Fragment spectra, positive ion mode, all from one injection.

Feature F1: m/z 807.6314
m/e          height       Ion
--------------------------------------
146.9816     113          C2H5NaO4P+
584.5762     25
602.5872     24
624.5683     999
625.5717     77
748.5612     372          C42H80NNaO6P+
749.5658     33
807.6345     32           C45H89N2NaO6P+ (precursor)
Interpretation: Tentatively the lipid SM 40:2;O2 (C45H89N2O6P, [M+Na]+). tR 22.2 min.

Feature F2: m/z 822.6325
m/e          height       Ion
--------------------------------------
184.0385     999          C11H6NO2+
681.6470     88
762.5941     193
763.5825     226
Interpretation: Best ion formula, uncertain: C48H89NO7P+. This scan alone may not settle the call. tR 22.2 min.

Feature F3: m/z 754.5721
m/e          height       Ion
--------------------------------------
363.2764     317          C22H37NO3+•
364.1805     25
392.2672     999
418.2698     27
613.4984     35
736.5527     144
Interpretation: Best ion formula, uncertain: C43H81NO7P+. tR 22.3 min.

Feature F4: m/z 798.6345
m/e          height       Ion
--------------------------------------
184.0393     999          C11H6NO2+
615.6005     29
655.6471     31
656.5648     106
657.5707     308
738.6274     52
739.6147     165
Interpretation: Tentatively the lipid PC 38:1 (C46H90NO8P, [M+H-H2O]+). tR 22.3 min.

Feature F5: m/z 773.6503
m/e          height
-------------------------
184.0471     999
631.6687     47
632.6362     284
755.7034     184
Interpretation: Best ion formula, uncertain: C44H90N2O6P+. tR 22.4 min.

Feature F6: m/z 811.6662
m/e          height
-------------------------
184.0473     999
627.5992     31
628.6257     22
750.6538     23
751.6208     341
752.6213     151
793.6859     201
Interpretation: Best ion formula, uncertain: C47H92N2O6P+. Another ion of the same compound would help confirm this. tR 22.4 min.

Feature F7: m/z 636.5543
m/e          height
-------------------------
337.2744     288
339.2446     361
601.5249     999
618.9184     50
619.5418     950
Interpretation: The ion is C39H74NO5+. Some main peaks are unassigned, so the spectrum may be mixed. tR 22.4 min.

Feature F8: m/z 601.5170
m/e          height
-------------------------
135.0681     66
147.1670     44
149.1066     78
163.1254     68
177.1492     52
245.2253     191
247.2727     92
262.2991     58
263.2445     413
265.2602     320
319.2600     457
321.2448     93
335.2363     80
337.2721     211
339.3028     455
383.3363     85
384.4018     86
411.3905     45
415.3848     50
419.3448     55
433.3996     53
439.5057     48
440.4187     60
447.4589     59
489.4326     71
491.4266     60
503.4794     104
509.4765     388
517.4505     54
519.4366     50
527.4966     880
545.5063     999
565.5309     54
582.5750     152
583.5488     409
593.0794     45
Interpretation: Best ion formula, uncertain: C39H69O4+. tR 22.5 min.

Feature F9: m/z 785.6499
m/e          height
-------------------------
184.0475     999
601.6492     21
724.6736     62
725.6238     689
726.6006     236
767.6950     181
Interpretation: Best ion formula, uncertain: C45H90N2O6P+. This scan alone may not settle the call. tR 22.5 min.

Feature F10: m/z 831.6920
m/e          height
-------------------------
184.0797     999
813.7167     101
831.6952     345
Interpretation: Best ion formula, uncertain: C47H96N2O7P+. Another ion of the same compound would help confirm this. tR 22.5 min.

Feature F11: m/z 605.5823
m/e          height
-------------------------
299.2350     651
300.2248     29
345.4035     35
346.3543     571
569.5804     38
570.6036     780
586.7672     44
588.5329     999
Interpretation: Likely inorganic or metal-containing ion. This scan alone may not settle the call. tR 22.6 min.

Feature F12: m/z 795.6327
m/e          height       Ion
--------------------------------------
146.9816     171          C2H5NaO4P+
572.5760     30
590.5875     26
612.5684     999
613.5721     292
736.5605     348          C41H80NNaO6P+
737.5641     108
795.6346     20           C44H89N2NaO6P+ (precursor)
Interpretation: C44H89N2NaO6P+; most likely C44H89N2O6P as [M+Na]+. No structure assigned. tR 22.6 min.

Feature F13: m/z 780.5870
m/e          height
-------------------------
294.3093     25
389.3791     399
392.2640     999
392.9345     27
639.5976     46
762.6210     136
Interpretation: Best ion formula, uncertain: C45H83NO7P+. tR 22.6 min.

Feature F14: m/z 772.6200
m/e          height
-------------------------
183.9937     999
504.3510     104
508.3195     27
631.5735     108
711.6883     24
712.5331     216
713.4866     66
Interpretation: Best ion formula, uncertain: C44H87NO7P+. This scan alone may not settle the call. tR 22.6 min.

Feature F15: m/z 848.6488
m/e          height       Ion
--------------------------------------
184.0367     999          C4H11NO5P+
526.3185     156
562.3925     43
788.6141     266
789.6252     224
Interpretation: [M+H]+ of PC O-42:6, C50H90NO7P. This scan alone may not settle the call. tR 22.6 min.

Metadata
Species: Homo sapiens
Instrument: LTQ Velos ETD
Clinical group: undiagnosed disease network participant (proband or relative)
Method: LC-MS/MS lipidomics, positive mode
Material: blood plasma
Study: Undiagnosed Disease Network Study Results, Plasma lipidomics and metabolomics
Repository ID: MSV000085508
